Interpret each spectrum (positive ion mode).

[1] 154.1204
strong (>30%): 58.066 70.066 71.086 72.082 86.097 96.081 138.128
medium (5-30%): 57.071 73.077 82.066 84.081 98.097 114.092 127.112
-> Best ion formula, uncertain: C7H17NNaO+. This ion alone may not settle the call. Confidence 0.86. The spectrum may be mixed. Eluted at 823 s. Collision energy 30.

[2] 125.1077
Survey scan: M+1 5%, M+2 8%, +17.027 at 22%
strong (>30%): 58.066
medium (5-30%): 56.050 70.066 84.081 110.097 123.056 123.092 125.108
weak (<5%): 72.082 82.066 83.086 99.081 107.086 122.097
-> Best ion formula, uncertain: C7H13N2+. Confidence 0.65. Eluted at 831 s. Collision energy 30.

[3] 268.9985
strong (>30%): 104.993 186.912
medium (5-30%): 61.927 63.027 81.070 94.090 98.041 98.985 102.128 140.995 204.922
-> No annotation. The spectrum may be mixed. Eluted at 837 s. Collision energy 30.

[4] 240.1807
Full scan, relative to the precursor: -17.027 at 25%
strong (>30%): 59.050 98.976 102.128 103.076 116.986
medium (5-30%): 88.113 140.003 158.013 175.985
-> Ion formula C10H26NO5+; adduct and structure open. Much of the strong signal is not assigned to this ion. Eluted at 851 s. Collision energy 30.

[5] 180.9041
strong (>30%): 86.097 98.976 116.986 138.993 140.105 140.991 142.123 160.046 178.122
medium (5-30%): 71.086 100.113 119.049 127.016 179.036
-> No annotation. The spectrum may be mixed. Eluted at 858 s. Collision energy 30.

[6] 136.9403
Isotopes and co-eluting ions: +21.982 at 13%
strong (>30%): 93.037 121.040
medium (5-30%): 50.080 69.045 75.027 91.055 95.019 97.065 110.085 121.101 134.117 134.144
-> No annotation. Eluted at 893 s. Collision energy 30.

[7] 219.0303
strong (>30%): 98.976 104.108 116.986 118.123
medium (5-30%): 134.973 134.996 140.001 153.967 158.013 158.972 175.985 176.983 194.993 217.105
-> No annotation. The spectrum may be mixed. Eluted at 899 s. Collision energy 30.

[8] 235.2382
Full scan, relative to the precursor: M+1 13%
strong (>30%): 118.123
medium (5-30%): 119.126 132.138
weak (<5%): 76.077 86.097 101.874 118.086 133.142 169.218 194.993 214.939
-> Possibly a dimer of the ion at 118.123. Low-mass fragments fit 132.138 C7H18NO+, 118.123 C6H16NO+. Eluted at 900 s. Collision energy 30.

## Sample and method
Species: Homo sapiens
Mass spectrometer: Thermo Q Exactive Orbitrap
Study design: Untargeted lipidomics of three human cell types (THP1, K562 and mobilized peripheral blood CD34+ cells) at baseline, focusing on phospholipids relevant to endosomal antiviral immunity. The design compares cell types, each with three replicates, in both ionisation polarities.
Sample: material: cultured cells; strain: THP1; genotype: IFITM3 overexpression; group: THP1 Oe-IFITM3; chromatography: Reversed phase; ACQUITY UPLC HSS T3 (150 x 2.1mm,1.8um)
Title: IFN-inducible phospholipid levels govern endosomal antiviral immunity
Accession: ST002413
